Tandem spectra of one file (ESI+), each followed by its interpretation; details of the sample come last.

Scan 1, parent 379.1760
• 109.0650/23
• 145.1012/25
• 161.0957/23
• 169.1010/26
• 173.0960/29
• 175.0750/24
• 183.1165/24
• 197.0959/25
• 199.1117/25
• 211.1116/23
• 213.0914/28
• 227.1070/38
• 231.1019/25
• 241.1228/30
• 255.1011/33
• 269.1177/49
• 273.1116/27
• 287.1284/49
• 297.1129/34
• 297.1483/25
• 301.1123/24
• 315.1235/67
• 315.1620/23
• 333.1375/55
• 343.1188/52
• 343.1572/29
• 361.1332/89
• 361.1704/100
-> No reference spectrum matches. No formula scored well. Mass differences fit C6H12O6 to 199.1117. Low-mass fragments fit 169.1010 C13H13+, 161.0957 C11H13O+, 145.1012 C11H13+, 109.0650 C7H9O+. RT = 238 s

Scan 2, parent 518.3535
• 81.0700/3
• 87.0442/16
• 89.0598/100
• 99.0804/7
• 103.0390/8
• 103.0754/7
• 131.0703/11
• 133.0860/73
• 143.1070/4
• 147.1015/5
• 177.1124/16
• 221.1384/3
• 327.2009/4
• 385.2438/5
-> Ion C23H52NO11+, likely [M+NH4]+ of C23H48O11; structure open. This scan alone may not settle the call. (p = 0.90). RT = 314 s

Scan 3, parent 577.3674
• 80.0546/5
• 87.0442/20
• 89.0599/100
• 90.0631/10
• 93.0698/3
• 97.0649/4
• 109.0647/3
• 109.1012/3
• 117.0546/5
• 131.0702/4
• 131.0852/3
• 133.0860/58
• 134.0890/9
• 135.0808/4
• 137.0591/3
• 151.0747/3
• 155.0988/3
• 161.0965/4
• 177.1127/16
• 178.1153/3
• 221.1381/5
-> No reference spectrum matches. No formula scored well. Low-mass fragments fit 133.0860 C6H13O3+, 117.0546 C5H9O3+, 89.0599 C4H9O2+, 87.0442 C4H7O2+. Commonly read as 133.0860 (polyethylene glycol unit), 89.0599 (polyethylene glycol unit), though other structures fit. RT = 349 s

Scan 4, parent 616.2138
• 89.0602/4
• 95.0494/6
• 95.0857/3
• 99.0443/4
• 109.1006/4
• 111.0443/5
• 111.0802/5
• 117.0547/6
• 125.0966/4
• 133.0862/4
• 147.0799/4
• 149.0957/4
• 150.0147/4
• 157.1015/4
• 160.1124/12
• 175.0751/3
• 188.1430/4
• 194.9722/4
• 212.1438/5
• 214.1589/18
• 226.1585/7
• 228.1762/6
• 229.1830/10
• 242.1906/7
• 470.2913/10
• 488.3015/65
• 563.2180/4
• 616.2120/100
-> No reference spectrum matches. No formula scored well. Low-mass fragments fit 160.1124 C11H14N+, 117.0547 C5H9O3+, 111.0802 C7H11O+, 111.0443 C6H7O2+, 95.0494 C6H7O+. RT = 383 s

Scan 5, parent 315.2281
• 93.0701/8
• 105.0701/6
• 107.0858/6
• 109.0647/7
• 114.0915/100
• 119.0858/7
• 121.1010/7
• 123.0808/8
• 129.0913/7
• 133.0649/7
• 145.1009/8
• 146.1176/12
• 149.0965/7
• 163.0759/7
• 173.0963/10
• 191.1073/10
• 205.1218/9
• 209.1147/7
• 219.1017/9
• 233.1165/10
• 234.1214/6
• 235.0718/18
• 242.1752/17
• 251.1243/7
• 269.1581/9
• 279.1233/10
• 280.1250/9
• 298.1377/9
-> Fragment formulas: 242.1752 C13H24NO3+, 114.0915 C6H12NO+. Tentative composition C16H31N2O4+. (p = 0.54). RT = 329 s

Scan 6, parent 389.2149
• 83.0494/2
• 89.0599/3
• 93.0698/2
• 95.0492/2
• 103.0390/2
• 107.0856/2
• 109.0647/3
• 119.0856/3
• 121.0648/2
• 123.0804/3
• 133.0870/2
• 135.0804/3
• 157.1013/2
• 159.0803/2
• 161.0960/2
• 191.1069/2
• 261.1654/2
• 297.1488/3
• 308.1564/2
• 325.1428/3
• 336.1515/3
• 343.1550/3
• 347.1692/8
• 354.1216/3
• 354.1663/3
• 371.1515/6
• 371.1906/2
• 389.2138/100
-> Ion C17H34NaO8+, likely [M+Na]+ of C17H34O8; structure open. This ion alone may not settle the call. (p = 0.93). RT = 306 s

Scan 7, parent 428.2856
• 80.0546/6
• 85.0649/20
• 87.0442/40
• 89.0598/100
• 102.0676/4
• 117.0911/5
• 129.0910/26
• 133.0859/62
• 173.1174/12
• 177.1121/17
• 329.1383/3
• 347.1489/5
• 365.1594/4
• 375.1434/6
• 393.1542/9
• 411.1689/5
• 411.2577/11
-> Assigned ions: 133.0859 C6H13O3+, 89.0598 C4H9O2+, 87.0442 C4H7O2+. [M+NH4]+ of C19H38O9; a weak lead is C=CCOCCOCCOCCOCCOCCOCCOCCOCCO or something close to it. (p = 0.50). RT = 318 s.
Structure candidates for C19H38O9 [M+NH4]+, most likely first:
0.33 C=CCOCCOCCOCCOCCOCCOCCOCCOCCO
0.05 C=C(C)OCCOCCOCCOCCOCCOCCOCCOCCO
0.62 none of these

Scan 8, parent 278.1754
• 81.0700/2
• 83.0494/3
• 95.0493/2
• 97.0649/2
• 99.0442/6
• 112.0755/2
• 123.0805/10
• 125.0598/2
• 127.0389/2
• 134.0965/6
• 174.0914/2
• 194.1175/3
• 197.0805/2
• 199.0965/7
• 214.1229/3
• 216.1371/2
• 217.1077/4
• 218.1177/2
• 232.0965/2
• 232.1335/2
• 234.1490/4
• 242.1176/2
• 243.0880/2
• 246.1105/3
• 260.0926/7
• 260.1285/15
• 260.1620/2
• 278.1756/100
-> Tentative composition C16H24NO3+. This scan alone may not settle the call. (p = 0.89). RT = 194 s

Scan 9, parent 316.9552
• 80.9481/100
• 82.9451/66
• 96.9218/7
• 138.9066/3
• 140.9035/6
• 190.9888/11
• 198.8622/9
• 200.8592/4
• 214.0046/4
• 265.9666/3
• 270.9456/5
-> Likely inorganic or metal-containing ion. (p = 0.65). RT = 37 s

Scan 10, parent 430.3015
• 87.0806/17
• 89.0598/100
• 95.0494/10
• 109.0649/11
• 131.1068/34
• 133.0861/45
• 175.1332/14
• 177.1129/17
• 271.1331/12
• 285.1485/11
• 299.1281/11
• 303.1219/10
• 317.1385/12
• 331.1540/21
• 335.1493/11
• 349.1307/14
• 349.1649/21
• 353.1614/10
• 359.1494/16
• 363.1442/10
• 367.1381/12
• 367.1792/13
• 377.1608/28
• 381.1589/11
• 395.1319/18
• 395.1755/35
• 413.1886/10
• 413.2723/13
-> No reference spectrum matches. No formula scored well. Low-mass fragments fit 133.0861 C6H13O3+, 131.1068 C7H15O2+, 109.0649 C7H9O+, 89.0598 C4H9O2+, 87.0806 C5H11O+. Commonly read as 133.0861 (polyethylene glycol unit), 89.0598 (polyethylene glycol unit), though other structures fit. RT = 337 s

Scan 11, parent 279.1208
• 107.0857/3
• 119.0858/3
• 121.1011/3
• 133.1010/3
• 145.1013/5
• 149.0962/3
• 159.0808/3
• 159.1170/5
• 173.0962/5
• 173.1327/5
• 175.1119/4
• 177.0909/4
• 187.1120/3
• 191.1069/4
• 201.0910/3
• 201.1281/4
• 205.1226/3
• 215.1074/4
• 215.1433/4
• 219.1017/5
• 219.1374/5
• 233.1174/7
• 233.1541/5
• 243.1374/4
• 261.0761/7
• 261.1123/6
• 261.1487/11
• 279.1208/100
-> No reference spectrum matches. No formula scored well. Low-mass fragments fit 149.0962 C10H13O+, 133.1010 C10H13+, 121.1011 C9H13+, 119.0858 C9H11+, 107.0857 C8H11+. RT = 393 s

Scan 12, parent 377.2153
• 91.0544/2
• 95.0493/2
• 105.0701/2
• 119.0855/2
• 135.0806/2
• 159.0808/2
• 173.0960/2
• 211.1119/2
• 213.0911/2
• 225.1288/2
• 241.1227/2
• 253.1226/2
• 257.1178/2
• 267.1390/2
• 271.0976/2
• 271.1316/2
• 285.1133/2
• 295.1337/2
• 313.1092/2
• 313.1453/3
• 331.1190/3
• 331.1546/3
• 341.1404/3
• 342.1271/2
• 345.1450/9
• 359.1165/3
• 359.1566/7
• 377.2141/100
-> Composition C16H34NaO8+; not identified further. This ion alone may not settle the call. RT = 253 s

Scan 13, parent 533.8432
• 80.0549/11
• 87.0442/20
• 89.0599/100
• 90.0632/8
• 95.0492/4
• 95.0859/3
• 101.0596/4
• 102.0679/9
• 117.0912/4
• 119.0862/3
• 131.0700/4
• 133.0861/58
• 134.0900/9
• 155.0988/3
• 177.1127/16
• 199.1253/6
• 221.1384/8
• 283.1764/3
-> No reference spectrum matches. No formula scored well. Low-mass fragments fit 133.0861 C6H13O3+, 89.0599 C4H9O2+, 87.0442 C4H7O2+. Commonly read as 133.0861 (polyethylene glycol unit), 89.0599 (polyethylene glycol unit), though other structures fit. RT = 341 s

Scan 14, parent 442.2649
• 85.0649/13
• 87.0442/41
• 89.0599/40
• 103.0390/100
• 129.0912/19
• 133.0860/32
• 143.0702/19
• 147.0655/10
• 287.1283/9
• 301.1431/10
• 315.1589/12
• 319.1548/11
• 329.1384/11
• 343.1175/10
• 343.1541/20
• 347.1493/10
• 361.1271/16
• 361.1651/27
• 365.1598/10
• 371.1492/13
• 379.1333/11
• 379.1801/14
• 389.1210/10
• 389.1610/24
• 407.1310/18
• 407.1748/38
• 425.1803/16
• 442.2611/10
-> Fragment formulas: 103.0390 C4H7O3+, 89.0599 C4H9O2+, 87.0442 C4H7O2+. [M+NH4]+ of C19H36O10; a weak lead is C=CCOCCOCCOCCOCCOCCOCCOCCOCC(=O)O or something close to it. (p = 0.50). RT = 326 s.
Structure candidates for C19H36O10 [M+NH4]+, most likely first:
0.23 C=CCOCCOCCOCCOCCOCCOCCOCCOCC(=O)O
0.77 none of these

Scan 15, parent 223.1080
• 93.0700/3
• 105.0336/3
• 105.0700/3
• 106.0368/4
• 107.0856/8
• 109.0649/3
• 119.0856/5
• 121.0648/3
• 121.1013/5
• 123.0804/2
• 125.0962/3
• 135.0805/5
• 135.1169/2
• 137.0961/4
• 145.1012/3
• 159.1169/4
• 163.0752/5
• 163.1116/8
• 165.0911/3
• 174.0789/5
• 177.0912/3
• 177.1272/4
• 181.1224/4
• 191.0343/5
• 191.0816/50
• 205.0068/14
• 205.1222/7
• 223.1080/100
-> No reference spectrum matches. Formula candidates: C11H15N2O3+, score 0.20. Mass differences fit CH4O to 191.0816. Low-mass fragments fit 159.1169 C12H15+, 135.0805 C9H11O+, 121.1013 C9H13+, 119.0856 C9H11+, 107.0856 C8H11+. RT = 361 s

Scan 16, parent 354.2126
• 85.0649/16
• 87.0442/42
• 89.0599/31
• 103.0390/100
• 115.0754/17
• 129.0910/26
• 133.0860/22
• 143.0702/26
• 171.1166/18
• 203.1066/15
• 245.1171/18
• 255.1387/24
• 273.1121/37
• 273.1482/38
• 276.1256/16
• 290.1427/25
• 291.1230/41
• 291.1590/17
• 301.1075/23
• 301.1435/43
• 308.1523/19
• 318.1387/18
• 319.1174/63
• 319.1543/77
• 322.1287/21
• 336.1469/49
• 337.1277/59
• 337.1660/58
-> Tentative composition C15H32NO8+. Some main peaks are unassigned, so the spectrum may be mixed. RT = 300 s

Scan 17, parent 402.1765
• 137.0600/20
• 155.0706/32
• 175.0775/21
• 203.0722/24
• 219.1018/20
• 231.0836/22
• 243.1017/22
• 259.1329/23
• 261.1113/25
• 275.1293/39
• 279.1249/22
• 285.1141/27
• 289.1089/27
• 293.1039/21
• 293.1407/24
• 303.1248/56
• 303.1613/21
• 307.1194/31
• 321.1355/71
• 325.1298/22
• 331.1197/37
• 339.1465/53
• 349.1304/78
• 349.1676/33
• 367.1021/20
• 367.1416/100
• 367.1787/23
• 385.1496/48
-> Composition C18H28NO9+; not identified further. This scan alone may not settle the call. RT = 270 s

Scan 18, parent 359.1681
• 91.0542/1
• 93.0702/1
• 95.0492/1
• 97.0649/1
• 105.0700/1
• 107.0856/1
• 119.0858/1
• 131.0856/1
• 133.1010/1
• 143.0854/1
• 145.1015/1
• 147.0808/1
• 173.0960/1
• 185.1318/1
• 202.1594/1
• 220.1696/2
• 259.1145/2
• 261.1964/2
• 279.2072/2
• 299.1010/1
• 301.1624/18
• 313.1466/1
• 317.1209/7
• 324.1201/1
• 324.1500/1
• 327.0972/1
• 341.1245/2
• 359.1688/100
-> Fragment formulas: 317.1209 C12H22NaO8+, 301.1624 C13H26NaO6+. Tentative composition C15H28NaO8+. (p = 0.54). RT = 299 s

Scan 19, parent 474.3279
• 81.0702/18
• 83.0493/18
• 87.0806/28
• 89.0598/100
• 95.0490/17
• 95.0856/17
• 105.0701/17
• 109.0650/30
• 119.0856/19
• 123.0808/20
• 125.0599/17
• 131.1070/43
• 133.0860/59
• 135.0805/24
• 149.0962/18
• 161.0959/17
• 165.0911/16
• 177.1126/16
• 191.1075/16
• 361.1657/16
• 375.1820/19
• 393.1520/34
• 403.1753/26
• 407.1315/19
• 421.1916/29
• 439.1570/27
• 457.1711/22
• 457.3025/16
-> Tentative composition C21H48NO10+. This ion alone may not settle the call. (p = 0.77). RT = 347 s

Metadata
Source given for the study: environmental samples
Acquired on: Q Exactive
Sample: material: seawater dissolved organic matter extract; setting: dark incubation experiment; time: initial; extract: PPL solid-phase extraction, methanol eluate
Study: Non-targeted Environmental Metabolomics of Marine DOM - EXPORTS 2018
